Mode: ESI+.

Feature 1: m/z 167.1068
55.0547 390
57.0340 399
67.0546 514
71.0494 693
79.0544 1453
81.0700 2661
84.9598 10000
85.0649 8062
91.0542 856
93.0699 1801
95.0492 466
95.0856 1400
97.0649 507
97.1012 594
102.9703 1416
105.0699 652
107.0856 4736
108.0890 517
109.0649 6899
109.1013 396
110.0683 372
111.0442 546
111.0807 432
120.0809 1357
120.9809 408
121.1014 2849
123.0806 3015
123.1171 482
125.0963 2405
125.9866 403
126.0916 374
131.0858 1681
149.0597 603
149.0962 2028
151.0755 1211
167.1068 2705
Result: Neutral losses: H2O to 149.0962, C2H2O to 125.0963, CH2O2 to 121.1014, C2H4O2 to 107.0856. Low-mass fragments fit 149.0962 C10H13O+, 125.0963 C8H13O+, 123.0806 C8H11O+, 121.1014 C9H13+, 120.0809 C8H10N+, 111.0442 C6H7O2+, 109.0649 C7H9O+, 107.0856 C8H11+, 105.0699 C8H9+, 97.1012 C7H13+, 97.0649 C6H9O+, 95.0856 C7H11+, 93.0699 C7H9+, 91.0542 C7H7+, 85.0649 C5H9O+, 81.0700 C6H9+, 79.0544 C6H7+, 71.0494 C4H7O+, 67.0546 C5H7+. No formula scored well. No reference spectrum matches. It comes off at 2.6 min.

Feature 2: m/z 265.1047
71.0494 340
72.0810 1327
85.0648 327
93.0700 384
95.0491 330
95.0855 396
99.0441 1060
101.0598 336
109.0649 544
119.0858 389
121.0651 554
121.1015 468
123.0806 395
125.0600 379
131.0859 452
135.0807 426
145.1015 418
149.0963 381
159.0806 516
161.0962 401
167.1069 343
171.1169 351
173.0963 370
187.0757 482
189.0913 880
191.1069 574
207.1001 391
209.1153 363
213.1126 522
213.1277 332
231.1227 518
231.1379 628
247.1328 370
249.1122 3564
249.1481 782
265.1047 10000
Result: Composition C12H18NaO5+; not identified further. Another ion of the same compound would help confirm this. Estimated probability 0.90. It comes off at 2.7 min.
Peak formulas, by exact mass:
71.0494 C4H7O+
85.0648 C5H9O+
93.0700 C7H9+
95.0491 C6H7O+
95.0855 C7H11+
99.0441 C5H7O2+
101.0598 C5H9O2+
109.0649 C7H9O+
119.0858 C9H11+
121.0651 C8H9O+
121.1015 C9H13+
123.0806 C8H11O+
125.0600 C7H9O2+
131.0859 C10H11+
135.0807 C9H11O+
145.1015 C11H13+
149.0963 C10H13O+
159.0806 C11H11O+
161.0962 C11H13O+
167.1069 C10H15O2+
173.0963 C12H13O+
187.0757 C12H11O2+
189.0913 C12H13O2+
191.1069 C12H15O2+
207.1001 C10H16NaO3+
209.1153 C10H18NaO3+
213.1126 C11H17O4+
265.1047 precursor

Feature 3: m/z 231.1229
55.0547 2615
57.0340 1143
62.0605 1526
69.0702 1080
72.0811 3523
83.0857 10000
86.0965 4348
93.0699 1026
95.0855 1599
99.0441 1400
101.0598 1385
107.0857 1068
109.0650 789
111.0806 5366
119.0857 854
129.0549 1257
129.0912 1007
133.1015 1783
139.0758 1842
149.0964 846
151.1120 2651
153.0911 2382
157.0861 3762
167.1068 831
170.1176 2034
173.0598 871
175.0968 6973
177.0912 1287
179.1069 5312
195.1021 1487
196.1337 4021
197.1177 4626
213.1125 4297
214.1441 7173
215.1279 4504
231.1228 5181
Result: Neutral losses: H2O to 213.1125, 2 H2O to 195.1021, 3 H2O to 177.0912, C6H10O5 to 69.0702. Low-mass fragments fit 170.1176 C9H16NO2+, 157.0861 C8H13O3+, 151.1120 C10H15O+, 139.0758 C8H11O2+, 129.0912 C7H13O2+, 129.0549 C6H9O3+, 111.0806 C7H11O+, 109.0650 C7H9O+, 107.0857 C8H11+, 101.0598 C5H9O2+, 99.0441 C5H7O2+, 95.0855 C7H11+, 93.0699 C7H9+, 86.0965 C5H12N+, 83.0857 C6H11+, 72.0811 C4H10N+, 69.0702 C5H9+, 62.0605 C2H8NO+, 57.0340 C3H5O+, 55.0547 C4H7+. Often a marker: 86.0965 (leucine or isoleucine immonium); isomers are possible. No formula scored well. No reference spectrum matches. It comes off at 2.5 min.

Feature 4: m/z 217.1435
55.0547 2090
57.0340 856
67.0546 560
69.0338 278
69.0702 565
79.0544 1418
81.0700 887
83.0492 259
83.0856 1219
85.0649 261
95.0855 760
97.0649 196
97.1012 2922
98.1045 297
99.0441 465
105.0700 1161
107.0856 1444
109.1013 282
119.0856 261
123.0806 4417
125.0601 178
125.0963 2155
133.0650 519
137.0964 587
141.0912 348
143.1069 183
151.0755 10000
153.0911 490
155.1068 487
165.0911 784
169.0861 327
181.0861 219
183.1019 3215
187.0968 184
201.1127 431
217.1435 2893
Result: A weak lead: MG 8:1, C11H20O4, [M+H]+. Estimated probability 0.56. It comes off at 2.6 min.
Peak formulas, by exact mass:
55.0547 C4H7+
57.0340 C3H5O+
67.0546 C5H7+
69.0702 C5H9+
79.0544 C6H7+
81.0700 C6H9+
83.0856 C6H11+
95.0855 C7H11+
97.1012 C7H13+
99.0441 C5H7O2+
105.0700 C8H9+
107.0856 C8H11+
123.0806 C8H11O+
125.0963 C8H13O+
133.0650 C9H9O+
137.0964 C9H13O+
151.0755 C9H11O2+
153.0911 C9H13O2+
155.1068 C9H15O2+
165.0911 C10H13O2+
183.1019 C10H15O3+
201.1127 C10H17O4+
217.1435 precursor

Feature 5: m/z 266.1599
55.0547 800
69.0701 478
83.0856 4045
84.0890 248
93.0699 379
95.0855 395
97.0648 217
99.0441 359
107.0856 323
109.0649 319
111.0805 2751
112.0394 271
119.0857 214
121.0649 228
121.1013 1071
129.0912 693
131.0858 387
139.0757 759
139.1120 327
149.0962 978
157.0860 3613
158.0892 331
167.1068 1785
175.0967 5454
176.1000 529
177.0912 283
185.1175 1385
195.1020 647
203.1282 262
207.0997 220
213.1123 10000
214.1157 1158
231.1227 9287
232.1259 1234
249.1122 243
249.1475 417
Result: A weak lead: MG 8:1;O2, C11H20O6, [M+NH4]+. Estimated probability 0.79. It comes off at 2.6 min.
Peak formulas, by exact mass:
55.0547 C4H7+
69.0701 C5H9+
83.0856 C6H11+
111.0805 C7H11O+
121.1013 C9H13+
129.0912 C7H13O2+
139.0757 C8H11O2+
149.0962 C10H13O+
157.0860 C8H13O3+
167.1068 C10H15O2+
175.0967 C8H15O4+
185.1175 C10H17O3+
195.1020 C11H15O3+
213.1123 C11H17O4+
231.1227 C11H19O5+

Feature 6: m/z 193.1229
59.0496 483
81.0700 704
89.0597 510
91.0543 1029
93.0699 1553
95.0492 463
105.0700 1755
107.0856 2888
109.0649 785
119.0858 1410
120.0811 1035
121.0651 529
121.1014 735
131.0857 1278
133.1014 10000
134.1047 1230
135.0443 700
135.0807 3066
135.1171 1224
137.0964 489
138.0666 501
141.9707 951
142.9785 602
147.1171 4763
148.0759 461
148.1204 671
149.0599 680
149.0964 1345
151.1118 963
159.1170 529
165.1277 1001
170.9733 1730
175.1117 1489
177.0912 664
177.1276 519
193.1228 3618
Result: Neutral losses: H2O to 175.1117, CO to 165.1277, CH2O2 to 147.1171, C2H4O2 to 133.1014. Tentative formulas, best first: C12H17O2+ 0.80. If C12H17O2+: assigned ions: 177.0912 C11H13O2+, 175.1117 C12H15O+, 165.1277 C11H17O+, 151.1118 C10H15O+, 149.0964 C10H13O+, 149.0599 C9H9O2+, 147.1171 C11H15+, 137.0964 C9H13O+, 135.1171 C10H15+, 135.0807 C9H11O+, 135.0443 C8H7O2+, 133.1014 C10H13+, 131.0857 C10H11+, 121.1014 C9H13+, 121.0651 C8H9O+, 119.0858 C9H11+, 109.0649 C7H9O+, 107.0856 C8H11+, 105.0700 C8H9+, 95.0492 C6H7O+, 93.0699 C7H9+, 91.0543 C7H7+, 81.0700 C6H9+, 59.0496 C3H7O+. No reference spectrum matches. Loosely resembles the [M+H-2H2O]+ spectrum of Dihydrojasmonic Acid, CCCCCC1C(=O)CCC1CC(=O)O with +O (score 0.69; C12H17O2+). It comes off at 2.5 min.

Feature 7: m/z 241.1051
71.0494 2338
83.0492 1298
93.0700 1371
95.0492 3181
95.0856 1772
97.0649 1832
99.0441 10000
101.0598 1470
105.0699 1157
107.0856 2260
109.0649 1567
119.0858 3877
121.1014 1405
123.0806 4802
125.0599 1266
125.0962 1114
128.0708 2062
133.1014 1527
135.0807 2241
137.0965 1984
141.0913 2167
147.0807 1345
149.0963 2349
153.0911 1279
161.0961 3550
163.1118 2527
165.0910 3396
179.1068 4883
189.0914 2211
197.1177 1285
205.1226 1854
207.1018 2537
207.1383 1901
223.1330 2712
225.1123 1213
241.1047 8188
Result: Likely formula C10H18O5 ([M+Na]+, ion C10H18NaO5+). Another ion of the same compound would help confirm this. Estimated probability 0.88. It comes off at 2.6 min.
Peak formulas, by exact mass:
71.0494 C4H7O+
83.0492 C5H7O+
93.0700 C7H9+
95.0492 C6H7O+
95.0856 C7H11+
97.0649 C6H9O+
99.0441 C5H7O2+
101.0598 C5H9O2+
105.0699 C8H9+
107.0856 C8H11+
109.0649 C7H9O+
119.0858 C9H11+
121.1014 C9H13+
123.0806 C8H11O+
125.0599 C7H9O2+
125.0962 C8H13O+
135.0807 C9H11O+
137.0965 C9H13O+
141.0913 C8H13O2+
147.0807 C10H11O+
149.0963 C10H13O+
153.0911 C9H13O2+
165.0910 C10H13O2+
241.1047 precursor

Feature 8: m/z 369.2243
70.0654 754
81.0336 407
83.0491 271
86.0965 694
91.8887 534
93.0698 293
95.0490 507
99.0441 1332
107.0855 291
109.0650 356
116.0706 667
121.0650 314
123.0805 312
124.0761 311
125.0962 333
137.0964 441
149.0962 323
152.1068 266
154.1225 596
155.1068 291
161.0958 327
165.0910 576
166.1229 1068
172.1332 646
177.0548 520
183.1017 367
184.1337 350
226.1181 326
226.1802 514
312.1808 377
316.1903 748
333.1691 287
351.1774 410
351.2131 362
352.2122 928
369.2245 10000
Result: Neutral losses: H2O to 351.2131. Low-mass fragments fit 172.1332 C9H18NO2+, 166.1229 C10H16NO+, 155.1068 C9H15O2+, 154.1225 C9H16NO+, 149.0962 C10H13O+, 137.0964 C9H13O+, 125.0962 C8H13O+, 124.0761 C7H10NO+, 123.0805 C8H11O+, 121.0650 C8H9O+, 116.0706 C5H10NO2+, 109.0650 C7H9O+, 107.0855 C8H11+, 99.0441 C5H7O2+, 95.0490 C6H7O+, 93.0698 C7H9+, 86.0965 C5H12N+, 83.0491 C5H7O+, 81.0336 C5H5O+, 70.0654 C4H8N+. Often a marker: 86.0965 (leucine or isoleucine immonium), 70.0654 (proline immonium); isomers are possible. No formula scored well. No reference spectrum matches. It comes off at 2.7 min.

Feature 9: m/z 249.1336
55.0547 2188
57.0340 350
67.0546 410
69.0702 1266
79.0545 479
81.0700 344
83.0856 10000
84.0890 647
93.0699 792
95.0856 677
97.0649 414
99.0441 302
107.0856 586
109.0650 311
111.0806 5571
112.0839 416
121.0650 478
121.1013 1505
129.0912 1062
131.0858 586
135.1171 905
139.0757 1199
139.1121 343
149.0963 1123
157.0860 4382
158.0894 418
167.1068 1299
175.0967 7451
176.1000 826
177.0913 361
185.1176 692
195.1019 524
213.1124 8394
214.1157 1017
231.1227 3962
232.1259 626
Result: A weak lead: MG 8:1;O2, C11H20O6, [M+H]+. Estimated probability 0.56. It comes off at 2.6 min.
Peak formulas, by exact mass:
55.0547 C4H7+
67.0546 C5H7+
69.0702 C5H9+
79.0545 C6H7+
83.0856 C6H11+
93.0699 C7H9+
95.0856 C7H11+
97.0649 C6H9O+
107.0856 C8H11+
111.0806 C7H11O+
121.0650 C8H9O+
121.1013 C9H13+
129.0912 C7H13O2+
131.0858 C10H11+
135.1171 C10H15+
139.0757 C8H11O2+
149.0963 C10H13O+
157.0860 C8H13O3+
167.1068 C10H15O2+
175.0967 C8H15O4+
185.1176 C10H17O3+
195.1019 C11H15O3+
213.1124 C11H17O4+
231.1227 C11H19O5+

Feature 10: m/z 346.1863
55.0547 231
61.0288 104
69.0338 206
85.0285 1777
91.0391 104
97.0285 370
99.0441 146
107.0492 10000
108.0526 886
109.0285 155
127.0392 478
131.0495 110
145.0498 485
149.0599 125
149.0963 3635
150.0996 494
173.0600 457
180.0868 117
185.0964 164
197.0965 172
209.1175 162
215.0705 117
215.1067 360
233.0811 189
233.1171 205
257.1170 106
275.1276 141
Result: Likely Rhododendrin, CC(CCc1ccc(O)cc1)OC1OC(CO)C(O)C(O)C1O or a close isomer (C16H24O7, [M+NH4]+). Likely class: Fatty Acyls. Estimated probability 0.70. It comes off at 2.5 min.
Possible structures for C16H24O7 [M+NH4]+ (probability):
Rhododendrin, CC(CCc1ccc(O)cc1)OC1OC(CO)C(O)C(O)C1O, p=70%
CC(O)CCc1ccc(OC2OC(CO)C(O)C(O)C2O)cc1, p=6%
other, p=24%
Peak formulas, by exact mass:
85.0285 C4H5O2+
107.0492 C7H7O+
127.0392 C6H7O3+
145.0498 C6H9O4+
149.0963 C10H13O+
173.0600 C11H9O2+

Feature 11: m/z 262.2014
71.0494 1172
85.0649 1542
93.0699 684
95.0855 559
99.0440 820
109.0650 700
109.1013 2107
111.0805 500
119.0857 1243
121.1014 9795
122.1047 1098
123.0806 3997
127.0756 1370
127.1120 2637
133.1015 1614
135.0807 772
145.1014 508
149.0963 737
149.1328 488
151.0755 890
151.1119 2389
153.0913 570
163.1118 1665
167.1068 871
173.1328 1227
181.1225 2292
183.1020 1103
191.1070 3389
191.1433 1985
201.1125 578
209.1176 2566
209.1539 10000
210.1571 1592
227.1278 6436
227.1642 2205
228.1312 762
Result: Likely formula C13H24O4 ([M+NH4]+, ion C13H28NO4+). Estimated probability 0.89. It comes off at 2.6 min.
Peak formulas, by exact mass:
71.0494 C4H7O+
85.0649 C5H9O+
93.0699 C7H9+
95.0855 C7H11+
99.0440 C5H7O2+
109.0650 C7H9O+
109.1013 C8H13+
111.0805 C7H11O+
119.0857 C9H11+
121.1014 C9H13+
123.0806 C8H11O+
127.0756 C7H11O2+
127.1120 C8H15O+
133.1015 C10H13+
135.0807 C9H11O+
145.1014 C11H13+
149.0963 C10H13O+
149.1328 C11H17+
151.1119 C10H15O+
163.1118 C11H15O+
167.1068 C10H15O2+
173.1328 C13H17+
181.1225 C11H17O2+
191.1433 C13H19O+
209.1539 C13H21O2+
227.1642 C13H23O3+

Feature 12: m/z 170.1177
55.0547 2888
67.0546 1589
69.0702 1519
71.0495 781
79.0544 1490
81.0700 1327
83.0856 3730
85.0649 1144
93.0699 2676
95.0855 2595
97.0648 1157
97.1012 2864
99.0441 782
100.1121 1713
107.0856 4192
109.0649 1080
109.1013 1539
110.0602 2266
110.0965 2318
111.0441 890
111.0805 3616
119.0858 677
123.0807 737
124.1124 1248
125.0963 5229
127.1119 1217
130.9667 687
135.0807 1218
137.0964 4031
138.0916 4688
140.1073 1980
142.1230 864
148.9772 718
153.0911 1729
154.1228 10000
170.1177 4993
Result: Composition C9H16NO2+; not identified further. Estimated probability 1.00. It comes off at 2.5 min.
Peak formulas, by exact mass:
55.0547 C4H7+
67.0546 C5H7+
69.0702 C5H9+
71.0495 C4H7O+
79.0544 C6H7+
81.0700 C6H9+
83.0856 C6H11+
85.0649 C5H9O+
93.0699 C7H9+
95.0855 C7H11+
97.0648 C6H9O+
97.1012 C7H13+
99.0441 C5H7O2+
100.1121 C6H14N+
107.0856 C8H11+
109.0649 C7H9O+
109.1013 C8H13+
110.0602 C6H8NO+
110.0965 C7H12N+
111.0441 C6H7O2+
111.0805 C7H11O+
123.0807 C8H11O+
124.1124 C8H14N+
125.0963 C8H13O+
127.1119 C8H15O+
135.0807 C9H11O+
138.0916 C8H12NO+
140.1073 C8H14NO+
142.1230 C8H16NO+
153.0911 C9H13O2+
170.1177 precursor

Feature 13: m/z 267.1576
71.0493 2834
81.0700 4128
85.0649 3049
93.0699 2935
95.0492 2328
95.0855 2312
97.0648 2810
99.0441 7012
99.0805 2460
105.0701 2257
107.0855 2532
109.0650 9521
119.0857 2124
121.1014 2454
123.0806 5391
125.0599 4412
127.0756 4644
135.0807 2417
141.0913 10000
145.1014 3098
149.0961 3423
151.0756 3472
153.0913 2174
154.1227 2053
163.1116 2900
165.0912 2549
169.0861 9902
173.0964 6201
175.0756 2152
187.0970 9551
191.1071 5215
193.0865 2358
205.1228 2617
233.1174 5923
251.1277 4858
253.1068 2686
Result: Tentative composition C15H23O4+. Estimated probability 0.67. It comes off at 2.6 min.
Peak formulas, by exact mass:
71.0493 C4H7O+
81.0700 C6H9+
85.0649 C5H9O+
93.0699 C7H9+
95.0492 C6H7O+
95.0855 C7H11+
97.0648 C6H9O+
99.0441 C5H7O2+
99.0805 C6H11O+
105.0701 C8H9+
107.0855 C8H11+
109.0650 C7H9O+
119.0857 C9H11+
121.1014 C9H13+
123.0806 C8H11O+
125.0599 C7H9O2+
127.0756 C7H11O2+
135.0807 C9H11O+
141.0913 C8H13O2+
145.1014 C11H13+
149.0961 C10H13O+
151.0756 C9H11O2+
153.0913 C9H13O2+
163.1116 C11H15O+
165.0912 C10H13O2+
169.0861 C9H13O3+
173.0964 C12H13O+
187.0970 C9H15O4+
191.1071 C12H15O2+
193.0865 C11H13O3+
205.1228 C13H17O2+
233.1174 C14H17O3+
251.1277 C14H19O4+

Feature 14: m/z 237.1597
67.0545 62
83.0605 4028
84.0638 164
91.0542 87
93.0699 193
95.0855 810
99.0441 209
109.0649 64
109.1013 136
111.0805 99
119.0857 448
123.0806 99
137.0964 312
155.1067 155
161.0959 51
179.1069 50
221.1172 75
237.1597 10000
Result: Likely formula C13H20N2O2 ([M+H]+, ion C13H21N2O2+). Estimated probability 0.84. It comes off at 2.6 min.
Peak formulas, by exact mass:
83.0605 C4H7N2+
93.0699 C7H9+
95.0855 C7H11+
99.0441 C5H7O2+
119.0857 C9H11+
137.0964 C9H13O+
237.1597 precursor

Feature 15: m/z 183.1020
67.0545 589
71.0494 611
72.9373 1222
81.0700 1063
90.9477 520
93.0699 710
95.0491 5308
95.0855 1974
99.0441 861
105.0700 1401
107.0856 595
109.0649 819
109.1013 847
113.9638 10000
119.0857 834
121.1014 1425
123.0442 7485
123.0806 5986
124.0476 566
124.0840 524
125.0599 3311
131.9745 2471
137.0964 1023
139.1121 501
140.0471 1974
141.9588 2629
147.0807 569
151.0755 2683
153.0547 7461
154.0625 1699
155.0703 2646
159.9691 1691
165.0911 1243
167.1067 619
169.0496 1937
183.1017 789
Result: Composition C10H15O3+; not identified further. May be an in-source fragment. Estimated probability 0.99. It comes off at 2.6 min.
Peak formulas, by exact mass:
67.0545 C5H7+
71.0494 C4H7O+
81.0700 C6H9+
93.0699 C7H9+
95.0491 C6H7O+
95.0855 C7H11+
99.0441 C5H7O2+
105.0700 C8H9+
107.0856 C8H11+
109.0649 C7H9O+
109.1013 C8H13+
119.0857 C9H11+
121.1014 C9H13+
123.0442 C7H7O2+
123.0806 C8H11O+
125.0599 C7H9O2+
137.0964 C9H13O+
139.1121 C9H15O+
140.0471 C7H8O3+•
147.0807 C10H11O+
151.0755 C9H11O2+
153.0547 C8H9O3+
154.0625 C8H10O3+•
155.0703 C8H11O3+
165.0911 C10H13O2+
183.1017 precursor

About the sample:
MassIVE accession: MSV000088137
